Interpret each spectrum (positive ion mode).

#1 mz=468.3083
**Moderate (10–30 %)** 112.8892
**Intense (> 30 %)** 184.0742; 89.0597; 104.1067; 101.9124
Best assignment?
The ion is C22H47NO7P+. The spectrum may be mixed. RT = 2.2 min Energy setting: 30.

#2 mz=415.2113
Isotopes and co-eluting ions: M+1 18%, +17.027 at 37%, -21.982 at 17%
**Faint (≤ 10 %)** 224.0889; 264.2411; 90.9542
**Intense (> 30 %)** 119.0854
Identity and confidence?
The ion is C24H31O6+. A better scan would help confirm this. RT = 2.2 min Energy setting: 30.
Possible structures (probability): Schizandrin, COc1cc2c(c(OC)c1OC)-c1c(cc(OC)c(OC)c1OC)CC(C)(O)C(C)C2 as [M+H-H2O]+: 0.23; Dimethyldibenzylidene sorbitol, Cc1ccc(C2OC3COC(c4ccc(C)c(C)c4)OC3C(C(O)CO)O2)cc1C as [M+H]+: 0.05; CCc1ccc(C2OC3COC(c4ccc(CC)cc4)OC3C(C(O)CO)O2)cc1 as [M+H]+: 0.03; none of these: 0.69
Annotated peaks: 119.0854 = C9H11+

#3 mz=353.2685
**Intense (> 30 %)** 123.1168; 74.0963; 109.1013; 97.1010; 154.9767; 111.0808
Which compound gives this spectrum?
Ion formula probably C21H37O4+. A better scan would help confirm this. The spectrum may be mixed. RT = 2.2 min Energy setting: 30.
Annotated peaks: 97.1010 = C7H13+; 109.1013 = C8H13+; 111.0808 = C7H11O+; 123.1168 = C9H15+

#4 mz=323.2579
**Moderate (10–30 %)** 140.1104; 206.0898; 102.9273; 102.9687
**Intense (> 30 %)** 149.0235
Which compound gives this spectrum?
The ion is C20H35O3+. A better scan would help confirm this. The spectrum may be mixed. RT = 2.2 min Energy setting: 30.

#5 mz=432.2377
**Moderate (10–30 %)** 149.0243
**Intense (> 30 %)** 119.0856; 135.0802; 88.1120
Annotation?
Ion formula probably C24H34NO6+. The spectrum may be mixed. RT = 2.2 min Energy setting: 30.
Annotated peaks: 88.1120 = C5H14N+; 119.0856 = C9H11+; 135.0802 = C9H11O+

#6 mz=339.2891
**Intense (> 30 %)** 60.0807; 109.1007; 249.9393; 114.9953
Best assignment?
The ion is C21H39O3+. A better scan would help confirm this. Much of the strong signal is not assigned to this ion. The spectrum may be mixed. RT = 2.2 min Energy setting: 30.

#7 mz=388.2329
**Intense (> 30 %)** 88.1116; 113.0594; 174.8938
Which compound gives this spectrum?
Ion formula probably C19H34NO7+. Another ion of the same compound would help confirm this. The spectrum may be mixed. RT = 2.2 min Energy setting: 30.
Annotated peaks: 88.1116 = C5H14N+; 113.0594 = C6H9O2+

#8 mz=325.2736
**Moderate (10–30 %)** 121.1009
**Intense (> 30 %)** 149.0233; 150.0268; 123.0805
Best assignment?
Ion formula probably C20H37O3+. A better scan would help confirm this. The spectrum may be mixed. RT = 2.2 min Energy setting: 30.

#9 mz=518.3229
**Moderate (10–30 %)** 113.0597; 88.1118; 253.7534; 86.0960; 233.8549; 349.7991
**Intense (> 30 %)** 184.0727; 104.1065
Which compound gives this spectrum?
Ion C26H49NO7P+, likely [M+H]+ of C26H48NO7P; structure open. Likely class: Glycerophospholipids. The spectrum may be mixed. RT = 2.2 min Energy setting: 30.
Annotated peaks: 86.0960 = C5H12N+; 88.1118 = C5H14N+; 104.1065 = C5H14NO+; 113.0597 = C6H9O2+; 184.0727 = C5H15NO4P+

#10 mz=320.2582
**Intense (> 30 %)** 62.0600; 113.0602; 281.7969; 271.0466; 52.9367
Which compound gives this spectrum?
Ion formula probably C20H34NO2+. Much of the strong signal is not assigned to this ion. The spectrum may be mixed. RT = 2.2 min Energy setting: 30.

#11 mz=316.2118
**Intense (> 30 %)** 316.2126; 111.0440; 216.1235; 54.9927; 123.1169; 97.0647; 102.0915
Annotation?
[M+H]+ of C16H29NO5; best candidate, uncertain: COC(=O)CCC(=O)OCCN1C(C)(C)CC(O)CC1(C)C. The spectrum may be mixed. RT = 2.2 min Energy setting: 30.
Possible structures for C16H29NO5 [M+H]+ (probability): COC(=O)CCC(=O)OCCN1C(C)(C)CC(O)CC1(C)C: 0.63; none of these: 0.37
Annotated peaks: 97.0647 = C6H9O+; 102.0915 = C5H12NO+; 111.0440 = C6H7O2+; 123.1169 = C9H15+; 216.1235 = C10H18NO4+; 316.2126 = C16H30NO5+ (precursor)

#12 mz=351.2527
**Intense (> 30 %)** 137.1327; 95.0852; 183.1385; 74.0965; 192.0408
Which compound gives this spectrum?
Ion formula probably C21H35O4+. The spectrum may be mixed. RT = 2.2 min Energy setting: 30.
Annotated peaks: 95.0852 = C7H11+; 137.1327 = C10H17+; 183.1385 = C11H19O2+

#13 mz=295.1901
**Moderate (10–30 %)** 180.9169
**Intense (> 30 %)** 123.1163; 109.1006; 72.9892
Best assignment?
Ion formula probably C17H27O4+. The spectrum may be mixed. RT = 2.2 min Energy setting: 30.
Annotated peaks: 109.1006 = C8H13+; 123.1163 = C9H15+

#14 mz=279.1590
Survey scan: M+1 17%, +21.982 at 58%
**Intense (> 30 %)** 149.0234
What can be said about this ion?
Ion C16H23O4+, likely [M+H]+ of C16H22O4; structure open. Likely class: Benzene and substituted derivatives. RT = 2.2 min Energy setting: 30.
Possible structures for C16H22O4 [M+H]+ (probability): Dibutyl phthalate, CCCCOC(=O)c1ccccc1C(=O)OCCCC: 0.32; Butyl isobutyl phthalate, CCCCOC(=O)c1ccccc1C(=O)OCC(C)C: 0.07; Octyl hydrogen phthalate, CCCCCCCCOC(=O)c1ccccc1C(=O)O: 0.06; Diisobutyl phthalate, CC(C)COC(=O)c1ccccc1C(=O)OCC(C)C: 0.03; none of these: 0.52
Annotated peaks: 149.0234 = C8H5O3+

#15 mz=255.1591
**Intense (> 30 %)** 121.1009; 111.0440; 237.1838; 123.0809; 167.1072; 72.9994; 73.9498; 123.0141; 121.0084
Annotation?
Ion formula probably C14H23O4+. A better scan would help confirm this. The spectrum may be mixed. RT = 2.2 min Energy setting: 30.

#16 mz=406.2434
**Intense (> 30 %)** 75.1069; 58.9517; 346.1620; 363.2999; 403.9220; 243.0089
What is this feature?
Ion formula probably C19H36NO8+. A better scan would help confirm this. Much of the strong signal is not assigned to this ion. The spectrum may be mixed. RT = 2.1 min Energy setting: 30.

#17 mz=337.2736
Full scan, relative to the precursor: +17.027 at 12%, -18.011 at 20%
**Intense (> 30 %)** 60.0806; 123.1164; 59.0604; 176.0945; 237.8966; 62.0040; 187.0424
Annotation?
Ion formula probably C21H37O3+. A better scan would help confirm this. Much of the strong signal is not assigned to this ion. RT = 2.2 min Energy setting: 30.

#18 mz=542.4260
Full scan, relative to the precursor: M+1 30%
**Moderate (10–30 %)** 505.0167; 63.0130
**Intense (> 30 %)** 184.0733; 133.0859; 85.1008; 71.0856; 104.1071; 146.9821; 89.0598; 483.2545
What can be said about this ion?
Fragments with one fitting formula: 133.0859 C6H13O3+, 104.1071 C5H14NO+, 89.0598 C4H9O2+, 85.1008 C6H13+, 71.0856 C5H11+. Possible markers: 133.0859 (polyethylene glycol unit), 104.1071 (choline), 89.0598 (polyethylene glycol unit). RT = 2.2 min Energy setting: 30.

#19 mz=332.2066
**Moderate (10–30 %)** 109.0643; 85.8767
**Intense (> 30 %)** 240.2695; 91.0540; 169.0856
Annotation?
Ion formula probably C16H30NO6+. A better scan would help confirm this. The spectrum may be mixed. RT = 2.2 min Energy setting: 30.
Annotated peaks: 91.0540 = C7H7+; 109.0643 = C7H9O+; 169.0856 = C9H13O3+

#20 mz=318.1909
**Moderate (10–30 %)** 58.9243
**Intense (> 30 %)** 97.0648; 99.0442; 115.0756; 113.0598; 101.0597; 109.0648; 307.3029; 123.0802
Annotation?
Ion formula probably C15H28NO6+. The spectrum may be mixed. RT = 2.2 min Energy setting: 30.
Annotated peaks: 97.0648 = C6H9O+; 99.0442 = C5H7O2+; 101.0597 = C5H9O2+; 109.0648 = C7H9O+; 113.0598 = C6H9O2+; 115.0756 = C6H11O2+; 123.0802 = C8H11O+

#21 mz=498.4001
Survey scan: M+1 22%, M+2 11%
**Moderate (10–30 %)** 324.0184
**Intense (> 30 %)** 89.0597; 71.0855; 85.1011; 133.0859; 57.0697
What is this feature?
[M+NH4]+ of C25H52O8; a weak lead is CCCCCCCCCCCOCCOCCOCCOCCOCCOCCOCCO or something close to it. Likely class: Organooxygen compounds. RT = 2.2 min Energy setting: 30.
Possible structures for C25H52O8 [M+NH4]+ (probability): CCCCCCCCCCOCC(C)OCCOCCOCCOCCOCCOCCO: 0.30; CCCCCCCCCCCOCCOCCOCCOCCOCCOCCOCCO: 0.12; none of these: 0.58
Annotated peaks: 57.0697 = C4H9+; 71.0855 = C5H11+; 85.1011 = C6H13+; 89.0597 = C4H9O2+; 133.0859 = C6H13O3+

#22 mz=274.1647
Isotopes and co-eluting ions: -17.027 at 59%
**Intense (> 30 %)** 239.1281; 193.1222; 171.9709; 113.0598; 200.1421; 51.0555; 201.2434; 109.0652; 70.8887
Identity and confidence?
The ion is C13H24NO5+. A better scan would help confirm this. RT = 2.2 min Energy setting: 30.
Annotated peaks: 109.0652 = C7H9O+; 113.0598 = C6H9O2+; 193.1222 = C12H17O2+ loss of CH7NO3; 239.1281 = C13H19O4+ loss of H2O + NH3

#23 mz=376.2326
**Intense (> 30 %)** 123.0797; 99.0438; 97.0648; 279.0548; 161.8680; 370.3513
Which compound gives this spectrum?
Ion formula probably C18H34NO7+. A better scan would help confirm this. The spectrum may be mixed. RT = 2.2 min Energy setting: 30.
Annotated peaks: 97.0648 = C6H9O+; 99.0438 = C5H7O2+; 123.0797 = C8H11O+

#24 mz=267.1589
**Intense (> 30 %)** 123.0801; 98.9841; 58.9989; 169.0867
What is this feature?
Ion formula probably C15H23O4+. The spectrum may be mixed. RT = 2.2 min Energy setting: 30.

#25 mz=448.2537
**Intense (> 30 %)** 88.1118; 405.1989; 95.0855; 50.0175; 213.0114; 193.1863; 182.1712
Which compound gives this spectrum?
The ion is C21H38NO9+. A better scan would help confirm this. The spectrum may be mixed. RT = 2.2 min Energy setting: 30.
Annotated peaks: 88.1118 = C5H14N+; 95.0855 = C7H11+; 405.1989 = C18H31NO9+•

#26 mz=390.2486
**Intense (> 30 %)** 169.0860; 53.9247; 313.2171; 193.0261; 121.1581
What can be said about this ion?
Ion formula probably C19H36NO7+. A better scan would help confirm this. Much of the strong signal is not assigned to this ion. The spectrum may be mixed. RT = 2.2 min Energy setting: 30.

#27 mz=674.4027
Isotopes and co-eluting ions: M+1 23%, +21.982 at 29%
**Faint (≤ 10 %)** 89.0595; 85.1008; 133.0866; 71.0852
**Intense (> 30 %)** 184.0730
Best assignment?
Probably PS 28:3, C34H60NO10P, as [M+H]+. RT = 2.2 min Energy setting: 30.
Annotated peaks: 71.0852 = C5H11+; 85.1008 = C6H13+; 184.0730 = C5H15NO4P+

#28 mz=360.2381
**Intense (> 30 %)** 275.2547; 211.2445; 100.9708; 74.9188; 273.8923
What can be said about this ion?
Ion formula probably C18H34NO6+. A better scan would help confirm this. Much of the strong signal is not assigned to this ion. The spectrum may be mixed. RT = 2.2 min Energy setting: 30.

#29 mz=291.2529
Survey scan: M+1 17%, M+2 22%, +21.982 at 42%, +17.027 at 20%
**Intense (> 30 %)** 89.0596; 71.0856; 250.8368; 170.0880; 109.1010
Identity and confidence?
Ion formula probably C16H35O4+. RT = 2.1 min Energy setting: 30.
Possible structures for C16H34O4 [M+H]+ (probability): 2-[2-(2-decoxyethoxy)ethoxy]ethanol, CCCCCCCCCCOCCOCCOCCO: 0.09; 1-[2-(2-hydroxyethoxy)ethoxy]dodecan-2-ol, CCCCCCCCCCC(O)COCCOCCO: 0.04; Luperox 101, CC(C)(C)OOC(C)(C)CCC(C)(C)OOC(C)(C)C: 0.04; none of these: 0.83
Annotated peaks: 71.0856 = C5H11+; 109.1010 = C8H13+

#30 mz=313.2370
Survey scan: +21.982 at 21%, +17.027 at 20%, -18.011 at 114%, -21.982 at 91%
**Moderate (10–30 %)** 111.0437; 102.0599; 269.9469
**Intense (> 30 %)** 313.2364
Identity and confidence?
Ion formula probably C18H33O4+. A better scan would help confirm this. RT = 2.2 min Energy setting: 30.

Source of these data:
Instrument: Thermo Orbitrap ID-X Tribrid
Run details: method: positive mode lipidomics, C18; run type: pooled QC; chromatography: Reversed phase; Thermo Accucore Vanquish C18+ UHPLC (100 x 2.1mm, 1.5um); material: Worms
Project: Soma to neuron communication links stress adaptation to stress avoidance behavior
